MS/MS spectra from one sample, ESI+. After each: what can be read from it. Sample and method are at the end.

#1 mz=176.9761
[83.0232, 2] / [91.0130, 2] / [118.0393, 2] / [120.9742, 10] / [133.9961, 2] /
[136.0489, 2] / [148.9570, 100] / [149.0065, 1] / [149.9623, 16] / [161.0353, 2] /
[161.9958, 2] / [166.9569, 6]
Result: Reads as inorganic or metal-containing ion. Confidence 0.80. tR 218 s.

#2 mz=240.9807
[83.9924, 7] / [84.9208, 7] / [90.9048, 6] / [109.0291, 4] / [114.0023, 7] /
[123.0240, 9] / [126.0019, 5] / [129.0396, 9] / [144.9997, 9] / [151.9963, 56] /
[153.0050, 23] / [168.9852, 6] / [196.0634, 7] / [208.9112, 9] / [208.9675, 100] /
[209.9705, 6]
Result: Reads as inorganic or metal-containing ion. Confidence 0.80. tR 222 s.

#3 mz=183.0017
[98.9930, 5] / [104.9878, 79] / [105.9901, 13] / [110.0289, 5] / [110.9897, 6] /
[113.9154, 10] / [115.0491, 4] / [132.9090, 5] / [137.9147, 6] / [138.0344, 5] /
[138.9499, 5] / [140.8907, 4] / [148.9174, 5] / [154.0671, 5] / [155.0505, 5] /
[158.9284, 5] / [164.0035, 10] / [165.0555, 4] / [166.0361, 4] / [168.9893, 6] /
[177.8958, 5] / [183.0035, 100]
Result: Reads as inorganic or metal-containing ion. This scan alone may not settle the call. Confidence 0.78. tR 235 s.

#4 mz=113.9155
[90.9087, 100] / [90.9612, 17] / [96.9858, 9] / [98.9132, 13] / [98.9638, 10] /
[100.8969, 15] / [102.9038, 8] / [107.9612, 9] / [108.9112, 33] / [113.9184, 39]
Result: Reads as inorganic or metal-containing ion. Confidence 0.80. tR 239 s.

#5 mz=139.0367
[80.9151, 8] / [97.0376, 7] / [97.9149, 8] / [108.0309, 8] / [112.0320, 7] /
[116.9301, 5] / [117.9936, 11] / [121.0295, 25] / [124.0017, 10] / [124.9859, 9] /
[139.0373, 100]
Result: Tentative composition C5H8NaO3+. tR 294 s.

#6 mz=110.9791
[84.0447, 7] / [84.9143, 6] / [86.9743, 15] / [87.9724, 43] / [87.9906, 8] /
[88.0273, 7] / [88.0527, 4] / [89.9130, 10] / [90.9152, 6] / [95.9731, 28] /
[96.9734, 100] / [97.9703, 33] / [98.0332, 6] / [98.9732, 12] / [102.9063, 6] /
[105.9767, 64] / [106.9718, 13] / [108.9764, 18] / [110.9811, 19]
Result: Reads as inorganic or metal-containing ion. Confidence 0.80. tR 297 s.

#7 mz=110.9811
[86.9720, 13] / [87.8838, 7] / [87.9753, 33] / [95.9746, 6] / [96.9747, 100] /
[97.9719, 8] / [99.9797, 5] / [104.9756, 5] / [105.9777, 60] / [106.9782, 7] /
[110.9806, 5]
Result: Reads as inorganic or metal-containing ion. Confidence 0.80. tR 305 s.

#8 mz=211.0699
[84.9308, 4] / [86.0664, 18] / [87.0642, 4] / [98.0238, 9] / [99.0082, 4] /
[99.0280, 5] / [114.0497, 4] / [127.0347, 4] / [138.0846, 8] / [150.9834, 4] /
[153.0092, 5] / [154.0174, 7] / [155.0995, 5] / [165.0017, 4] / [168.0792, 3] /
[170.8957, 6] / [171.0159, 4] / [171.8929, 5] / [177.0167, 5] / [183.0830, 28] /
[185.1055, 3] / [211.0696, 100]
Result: Low-mass fragments fit 99.0082 C4H3O3+, 98.0238 C4H4NO2+. tR 306 s.

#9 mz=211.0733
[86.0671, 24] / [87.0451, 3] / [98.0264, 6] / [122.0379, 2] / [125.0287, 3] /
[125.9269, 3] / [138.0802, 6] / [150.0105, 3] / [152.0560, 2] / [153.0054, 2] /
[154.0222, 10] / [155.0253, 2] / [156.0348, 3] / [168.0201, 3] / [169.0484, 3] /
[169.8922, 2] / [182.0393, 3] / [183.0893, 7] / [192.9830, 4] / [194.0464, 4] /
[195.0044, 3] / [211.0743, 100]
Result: Mass differences fit NH3 to 194.0464. Low-mass fragments fit 87.0451 C4H7O2+. tR 319 s.

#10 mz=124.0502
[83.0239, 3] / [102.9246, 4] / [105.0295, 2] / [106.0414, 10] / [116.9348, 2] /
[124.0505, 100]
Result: Tentative composition C5H6N3O+. Confidence 0.89. tR 350 s.
Peaks:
- 83.0239 C3H3N2O+ (loss of C2H3N)
- 106.0414 C5H4N3+ (loss of H2O)
- 124.0505 C5H6N3O+ precursor

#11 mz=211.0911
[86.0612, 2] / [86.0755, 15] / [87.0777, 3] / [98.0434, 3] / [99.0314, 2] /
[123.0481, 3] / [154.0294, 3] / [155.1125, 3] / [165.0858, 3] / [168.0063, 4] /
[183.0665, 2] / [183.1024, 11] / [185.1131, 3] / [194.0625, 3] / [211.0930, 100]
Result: Mass differences fit NH3 to 194.0625, CH2O2 to 165.0858. Low-mass fragments fit 86.0612 C4H8NO+. tR 380 s.

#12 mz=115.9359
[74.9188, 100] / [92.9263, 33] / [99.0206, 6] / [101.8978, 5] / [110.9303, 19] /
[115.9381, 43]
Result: Reads as inorganic or metal-containing ion. Confidence 0.80. tR 391 s.

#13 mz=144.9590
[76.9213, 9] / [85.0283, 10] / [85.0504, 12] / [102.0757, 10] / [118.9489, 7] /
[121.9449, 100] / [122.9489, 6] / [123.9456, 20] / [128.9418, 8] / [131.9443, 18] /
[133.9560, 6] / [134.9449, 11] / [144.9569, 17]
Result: Reads as inorganic or metal-containing ion. This scan alone may not settle the call. Confidence 0.78. tR 461 s.

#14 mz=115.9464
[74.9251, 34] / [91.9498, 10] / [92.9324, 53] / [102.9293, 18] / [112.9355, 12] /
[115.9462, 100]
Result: Reads as inorganic or metal-containing ion. Confidence 0.80. tR 467 s.

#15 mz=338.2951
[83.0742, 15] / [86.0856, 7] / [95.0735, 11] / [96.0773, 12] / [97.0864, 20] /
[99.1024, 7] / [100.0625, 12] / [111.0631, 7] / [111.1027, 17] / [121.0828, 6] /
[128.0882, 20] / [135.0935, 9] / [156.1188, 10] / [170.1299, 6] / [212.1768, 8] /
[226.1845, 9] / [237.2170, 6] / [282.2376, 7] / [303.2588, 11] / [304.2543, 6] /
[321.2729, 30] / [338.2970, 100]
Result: Mass differences fit H2O + NH3 to 303.2588. tR 472 s.

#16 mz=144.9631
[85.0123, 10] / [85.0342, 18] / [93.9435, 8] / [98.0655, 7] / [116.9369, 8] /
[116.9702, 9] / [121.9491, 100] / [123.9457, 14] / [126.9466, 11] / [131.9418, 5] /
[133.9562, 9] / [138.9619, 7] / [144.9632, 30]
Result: Reads as inorganic or metal-containing ion. Confidence 0.80. tR 481 s.

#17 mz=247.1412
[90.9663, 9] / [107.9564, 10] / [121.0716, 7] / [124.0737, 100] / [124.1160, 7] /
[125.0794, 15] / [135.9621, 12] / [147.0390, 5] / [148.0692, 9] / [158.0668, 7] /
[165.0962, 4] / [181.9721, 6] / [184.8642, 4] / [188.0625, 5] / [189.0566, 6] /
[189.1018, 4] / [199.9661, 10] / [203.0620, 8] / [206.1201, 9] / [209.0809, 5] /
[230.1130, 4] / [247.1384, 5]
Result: Tentative composition C12H20N2NaO2+. This ion alone may not settle the call. Confidence 0.86. tR 506 s.
Peaks:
- 121.0716 C5H10N2Na+
- 124.0737 C5H11NNaO+
- 247.1384 C12H20N2NaO2+ precursor

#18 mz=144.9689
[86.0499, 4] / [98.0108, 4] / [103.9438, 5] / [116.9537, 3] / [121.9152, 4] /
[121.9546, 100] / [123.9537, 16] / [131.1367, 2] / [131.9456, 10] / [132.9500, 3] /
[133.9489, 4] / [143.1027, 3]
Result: Reads as inorganic or metal-containing ion. Confidence 0.80. tR 517 s.

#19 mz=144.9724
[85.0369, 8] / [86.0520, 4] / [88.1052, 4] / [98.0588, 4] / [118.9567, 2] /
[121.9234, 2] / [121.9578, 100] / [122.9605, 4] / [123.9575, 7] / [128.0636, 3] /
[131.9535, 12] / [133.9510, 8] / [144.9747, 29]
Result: Reads as inorganic or metal-containing ion. Confidence 0.80. tR 548 s.

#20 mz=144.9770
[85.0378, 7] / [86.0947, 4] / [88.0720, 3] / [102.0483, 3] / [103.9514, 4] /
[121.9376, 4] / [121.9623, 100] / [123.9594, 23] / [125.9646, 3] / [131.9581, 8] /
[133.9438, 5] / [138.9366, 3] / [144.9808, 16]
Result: Reads as inorganic or metal-containing ion. Confidence 0.80. tR 580 s.

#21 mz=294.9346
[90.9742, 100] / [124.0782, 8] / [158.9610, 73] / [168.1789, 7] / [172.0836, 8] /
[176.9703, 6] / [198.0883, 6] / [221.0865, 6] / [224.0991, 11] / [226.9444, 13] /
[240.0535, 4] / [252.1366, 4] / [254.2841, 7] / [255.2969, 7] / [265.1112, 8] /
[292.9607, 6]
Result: Reads as inorganic or metal-containing ion. Confidence 0.80. tR 596 s.

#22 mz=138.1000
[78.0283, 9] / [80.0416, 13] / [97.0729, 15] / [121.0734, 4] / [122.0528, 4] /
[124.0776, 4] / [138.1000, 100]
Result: Composition C5H13N3Na+; not identified further. This scan alone may not settle the call. tR 597 s.

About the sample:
Study organism: Escherichia coli
Mass spectrometer: maXis 4G
Study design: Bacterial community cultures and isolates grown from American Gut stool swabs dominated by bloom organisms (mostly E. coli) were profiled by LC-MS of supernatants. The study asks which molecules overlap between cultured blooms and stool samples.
Material: culture supernatant
Medium: tryptic soy broth
Extract: solid-phase extraction, methanol eluate
Study: AMG Bloom Attack
